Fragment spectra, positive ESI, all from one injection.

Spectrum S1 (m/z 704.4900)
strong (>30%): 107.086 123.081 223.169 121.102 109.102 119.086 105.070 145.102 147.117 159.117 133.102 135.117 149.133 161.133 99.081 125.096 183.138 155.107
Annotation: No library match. Candidate ion formulas, none certain: C44H66NO6+, score 0.16. Fragments with one fitting formula: 123.081 C8H11O+, 119.086 C9H11+, 109.102 C8H13+, 107.086 C8H11+, 105.070 C8H9+. It comes off at 14.8 min.

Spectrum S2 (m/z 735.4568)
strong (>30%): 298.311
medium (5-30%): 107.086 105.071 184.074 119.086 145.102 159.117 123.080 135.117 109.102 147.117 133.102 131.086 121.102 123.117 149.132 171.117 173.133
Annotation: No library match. Candidate ion formulas, none certain: C43H63N2O8+, score 0.08. Fragments with one fitting formula: 159.117 C12H15+, 145.102 C11H13+, 119.086 C9H11+, 107.086 C8H11+, 105.071 C8H9+. It comes off at 15.0 min.

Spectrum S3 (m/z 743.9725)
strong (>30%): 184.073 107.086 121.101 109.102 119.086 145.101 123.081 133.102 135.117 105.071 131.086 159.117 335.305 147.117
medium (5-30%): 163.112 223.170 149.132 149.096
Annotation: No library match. Formula: undetermined. Fragments with one fitting formula: 145.101 C11H13+, 133.102 C10H13+, 119.086 C9H11+, 109.102 C8H13+, 107.086 C8H11+. It comes off at 15.2 min.

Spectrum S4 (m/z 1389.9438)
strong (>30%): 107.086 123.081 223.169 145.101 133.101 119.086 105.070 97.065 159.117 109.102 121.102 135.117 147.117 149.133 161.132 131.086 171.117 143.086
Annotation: Tentatively COC1CC(C)OC(CCC(C)C(O)C(C)C2OC(=O)C=CC(C)=CCC(O)CC3C=CCC(CC(OC)C(C)C(O)CC(O)C(C)C(C(C)C(O)C(C)CCC4CC(OC)CC(C)O4)OC(=O)C=CC(C)=CCC(O)CC4C=CC(CO4)CC(OC)C(C)C(O)CC(O)C2C)O3)C1 or a related isomer (C78H132O20, [M+H]+). It comes off at 15.3 min.

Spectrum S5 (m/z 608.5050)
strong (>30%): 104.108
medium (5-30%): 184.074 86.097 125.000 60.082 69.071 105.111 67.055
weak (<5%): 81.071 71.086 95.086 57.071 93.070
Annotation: A weak lead: LPC O-25:0, C33H70NO6P, [M+H]+. It comes off at 15.7 min.

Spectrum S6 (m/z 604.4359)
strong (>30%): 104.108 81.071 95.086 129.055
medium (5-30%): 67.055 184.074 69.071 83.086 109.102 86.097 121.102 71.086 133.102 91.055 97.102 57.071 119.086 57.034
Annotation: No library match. Candidate ion formulas, none certain: C39H58NO4+, score 0.59. Fragments with one fitting formula: 129.055 C6H9O3+, 104.108 C5H14NO+, 95.086 C7H11+, 81.071 C6H9+, 67.055 C5H7+. It comes off at 15.8 min.

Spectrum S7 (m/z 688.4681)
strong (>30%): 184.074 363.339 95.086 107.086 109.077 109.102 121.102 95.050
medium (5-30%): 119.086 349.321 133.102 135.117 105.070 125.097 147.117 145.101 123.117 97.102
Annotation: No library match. Formula: undetermined. Fragments with one fitting formula: 109.102 C8H13+, 109.077 C6H9N2+, 107.086 C8H11+, 95.086 C7H11+, 95.050 C6H7O+. It comes off at 15.9 min.

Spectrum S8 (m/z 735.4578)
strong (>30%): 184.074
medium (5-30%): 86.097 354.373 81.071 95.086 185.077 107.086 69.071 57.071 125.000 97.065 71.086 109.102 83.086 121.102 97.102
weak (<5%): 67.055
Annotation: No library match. Candidate ion formulas, none certain: C43H63N2O8+, score 0.09. Fragments with one fitting formula: 107.086 C8H11+, 95.086 C7H11+, 86.097 C5H12N+, 81.071 C6H9+, 69.071 C5H9+. It comes off at 15.9 min.

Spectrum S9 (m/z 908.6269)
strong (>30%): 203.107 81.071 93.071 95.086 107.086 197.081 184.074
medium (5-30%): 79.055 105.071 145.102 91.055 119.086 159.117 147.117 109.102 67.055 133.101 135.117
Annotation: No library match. Formula: undetermined. Fragments with one fitting formula: 107.086 C8H11+, 95.086 C7H11+, 93.071 C7H9+, 81.071 C6H9+, 79.055 C6H7+. It comes off at 16.0 min.

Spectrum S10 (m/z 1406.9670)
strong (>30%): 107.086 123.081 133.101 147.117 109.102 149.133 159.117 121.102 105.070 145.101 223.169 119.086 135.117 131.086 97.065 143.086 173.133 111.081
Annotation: Tentatively COC1CC(C)OC(CCC(C)C(O)C(C)C(O)C(C)C2CC(O)C(C)C(OC)CC3CC=CC(CC(O)CC=C(C)C=CC(=O)OC(C(C)C(O)C(C)C(O)C(C)CCC4CC(OC)CC(C)O4)CC(O)C(C)C(OC)CC4CC=CC(CC(O)CC=C(C)C=CC(=O)O2)O4)O3)C1 or a related isomer (C78H132O20, [M+NH4]+). This scan alone may not settle the call. It comes off at 16.3 min.

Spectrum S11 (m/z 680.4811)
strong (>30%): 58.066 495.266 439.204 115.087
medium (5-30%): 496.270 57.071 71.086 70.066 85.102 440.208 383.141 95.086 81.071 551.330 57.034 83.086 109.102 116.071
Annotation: Tentative composition C42H67NO4P+. Another ion of the same compound would help confirm this. It comes off at 16.7 min.

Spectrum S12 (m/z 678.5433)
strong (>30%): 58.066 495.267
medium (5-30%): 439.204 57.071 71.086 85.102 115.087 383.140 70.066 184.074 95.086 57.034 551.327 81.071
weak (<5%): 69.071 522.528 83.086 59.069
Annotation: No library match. Formula: undetermined. Fragments with one fitting formula: 115.087 C5H11N2O+, 85.102 C6H13+, 71.086 C5H11+, 70.066 C4H8N+, 58.066 C3H8N+. It comes off at 16.8 min.

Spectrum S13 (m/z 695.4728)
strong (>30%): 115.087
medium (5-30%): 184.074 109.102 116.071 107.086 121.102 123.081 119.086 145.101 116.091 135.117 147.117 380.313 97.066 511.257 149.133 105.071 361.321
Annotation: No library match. Formula: undetermined. Fragments with one fitting formula: 123.081 C8H11O+, 116.071 C5H10NO2+, 115.087 C5H11N2O+, 109.102 C8H13+, 107.086 C8H11+. It comes off at 17.1 min.

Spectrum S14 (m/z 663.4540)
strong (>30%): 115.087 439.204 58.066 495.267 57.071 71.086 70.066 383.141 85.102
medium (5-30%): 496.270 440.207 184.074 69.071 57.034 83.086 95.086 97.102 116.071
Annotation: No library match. Formula: undetermined. Fragments with one fitting formula: 115.087 C5H11N2O+, 85.102 C6H13+, 71.086 C5H11+, 70.066 C4H8N+, 58.066 C3H8N+. It comes off at 17.1 min.

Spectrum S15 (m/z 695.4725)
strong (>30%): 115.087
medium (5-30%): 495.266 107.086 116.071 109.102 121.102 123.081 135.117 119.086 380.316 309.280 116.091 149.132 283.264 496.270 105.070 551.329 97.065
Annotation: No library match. Formula: undetermined. Fragments with one fitting formula: 123.081 C8H11O+, 116.071 C5H10NO2+, 115.087 C5H11N2O+, 109.102 C8H13+, 107.086 C8H11+. It comes off at 17.6 min.

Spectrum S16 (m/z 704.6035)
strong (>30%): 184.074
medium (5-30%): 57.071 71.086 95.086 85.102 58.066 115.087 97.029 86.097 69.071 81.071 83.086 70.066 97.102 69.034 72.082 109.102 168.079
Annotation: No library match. Formula: undetermined. Fragments with one fitting formula: 115.087 C5H11N2O+, 97.029 C5H5O2+, 95.086 C7H11+, 85.102 C6H13+, 71.086 C5H11+. It comes off at 17.6 min.

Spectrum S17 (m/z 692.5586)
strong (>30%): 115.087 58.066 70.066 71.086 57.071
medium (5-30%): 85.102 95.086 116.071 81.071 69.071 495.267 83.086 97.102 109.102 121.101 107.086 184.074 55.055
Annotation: The ion is C38H79NO7P+. Likely class: Glycerophospholipids. This scan alone may not settle the call. It comes off at 17.8 min.

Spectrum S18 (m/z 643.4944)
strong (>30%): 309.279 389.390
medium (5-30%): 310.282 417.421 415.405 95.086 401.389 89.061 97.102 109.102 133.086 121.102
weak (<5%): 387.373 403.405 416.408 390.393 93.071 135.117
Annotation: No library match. Formula: undetermined. Fragments with one fitting formula: 133.086 C6H13O3+, 109.102 C8H13+, 97.102 C7H13+, 95.086 C7H11+, 89.061 C4H9O2+. It comes off at 18.1 min.

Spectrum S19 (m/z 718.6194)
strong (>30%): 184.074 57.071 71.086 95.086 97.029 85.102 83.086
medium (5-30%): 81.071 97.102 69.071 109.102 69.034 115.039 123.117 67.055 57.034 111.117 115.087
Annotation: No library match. Formula: undetermined. Fragments with one fitting formula: 97.029 C5H5O2+, 95.086 C7H11+, 85.102 C6H13+, 71.086 C5H11+, 57.071 C4H9+. It comes off at 18.5 min.

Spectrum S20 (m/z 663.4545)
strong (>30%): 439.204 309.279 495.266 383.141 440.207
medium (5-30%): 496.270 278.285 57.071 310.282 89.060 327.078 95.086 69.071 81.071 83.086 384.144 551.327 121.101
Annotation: C42H64O4P+; most likely C42H63O4P as [M+H]+. No structure assigned. It comes off at 18.6 min.
Candidates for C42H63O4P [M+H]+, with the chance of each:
  Tris(2,4-di-tert-butylphenyl)phosphate, CC(C)(C)c1ccc(OP(=O)(Oc2ccc(C(C)(C)C)cc2C(C)(C)C)Oc2ccc(C(C)(C)C)cc2C(C)(C)C)c(C(C)(C)C)c1 30%
  tris(3,5-ditert-butylphenyl) phosphate, CC(C)(C)c1cc(OP(=O)(Oc2cc(C(C)(C)C)cc(C(C)(C)C)c2)Oc2cc(C(C)(C)C)cc(C(C)(C)C)c2)cc(C(C)(C)C)c1 18%
  tris(3,4-ditert-butylphenyl) phosphate, CC(C)(C)c1ccc(OP(=O)(Oc2ccc(C(C)(C)C)c(C(C)(C)C)c2)Oc2ccc(C(C)(C)C)c(C(C)(C)C)c2)cc1C(C)(C)C 4%
  tris(2,5-ditert-butylphenyl) phosphate, CC(C)(C)c1ccc(C(C)(C)C)c(OP(=O)(Oc2cc(C(C)(C)C)ccc2C(C)(C)C)Oc2cc(C(C)(C)C)ccc2C(C)(C)C)c1 4%
  not listed 44%

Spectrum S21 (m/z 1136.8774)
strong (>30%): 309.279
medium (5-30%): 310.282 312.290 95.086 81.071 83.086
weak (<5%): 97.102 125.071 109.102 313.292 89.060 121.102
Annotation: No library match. Formula: undetermined. Fragments with one fitting formula: 95.086 C7H11+, 83.086 C6H11+, 81.071 C6H9+. It comes off at 18.6 min.

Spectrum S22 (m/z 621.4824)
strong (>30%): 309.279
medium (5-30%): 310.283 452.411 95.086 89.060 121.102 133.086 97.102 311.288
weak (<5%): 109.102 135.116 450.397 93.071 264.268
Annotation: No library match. Formula: undetermined. Fragments with one fitting formula: 133.086 C6H13O3+, 97.102 C7H13+, 95.086 C7H11+, 89.060 C4H9O2+. It comes off at 18.7 min.

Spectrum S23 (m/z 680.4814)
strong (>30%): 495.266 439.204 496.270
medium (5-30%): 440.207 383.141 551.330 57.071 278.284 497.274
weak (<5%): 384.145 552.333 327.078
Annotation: Tentatively Tris(2,4-di-tert-butylphenyl)phosphate, CC(C)(C)c1ccc(OP(=O)(Oc2ccc(C(C)(C)C)cc2C(C)(C)C)Oc2ccc(C(C)(C)C)cc2C(C)(C)C)c(C(C)(C)C)c1 or a related isomer (C42H63O4P, [M+NH4]+). It comes off at 18.9 min.
Candidates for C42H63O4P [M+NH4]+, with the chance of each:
  Tris(2,4-di-tert-butylphenyl)phosphate, CC(C)(C)c1ccc(OP(=O)(Oc2ccc(C(C)(C)C)cc2C(C)(C)C)Oc2ccc(C(C)(C)C)cc2C(C)(C)C)c(C(C)(C)C)c1 47%
  tris(3,5-ditert-butylphenyl) phosphate, CC(C)(C)c1cc(OP(=O)(Oc2cc(C(C)(C)C)cc(C(C)(C)C)c2)Oc2cc(C(C)(C)C)cc(C(C)(C)C)c2)cc(C(C)(C)C)c1 3%
  not listed 50%

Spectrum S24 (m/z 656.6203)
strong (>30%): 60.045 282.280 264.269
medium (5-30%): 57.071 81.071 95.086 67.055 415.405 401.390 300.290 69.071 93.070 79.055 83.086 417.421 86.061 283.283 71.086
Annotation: A weak lead: Cer 40:0;O4, C40H81NO5, [M+H]+. It comes off at 19.1 min.

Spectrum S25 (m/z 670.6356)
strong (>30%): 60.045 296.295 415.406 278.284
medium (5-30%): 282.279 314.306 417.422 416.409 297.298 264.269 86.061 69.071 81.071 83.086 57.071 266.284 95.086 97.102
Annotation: Probably Cer 41:0;O4, C41H83NO5, as [M+H]+. It comes off at 19.2 min.

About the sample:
Source: Theonella swinhoei
Instrument: Q Exactive
Study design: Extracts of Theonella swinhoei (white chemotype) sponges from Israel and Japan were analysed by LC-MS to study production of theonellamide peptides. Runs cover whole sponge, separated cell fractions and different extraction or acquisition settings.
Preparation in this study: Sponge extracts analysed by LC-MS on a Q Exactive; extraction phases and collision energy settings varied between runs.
Sample metadata: extract: 1-phase extraction
Project: Theonella swinhoei (white chemotype)
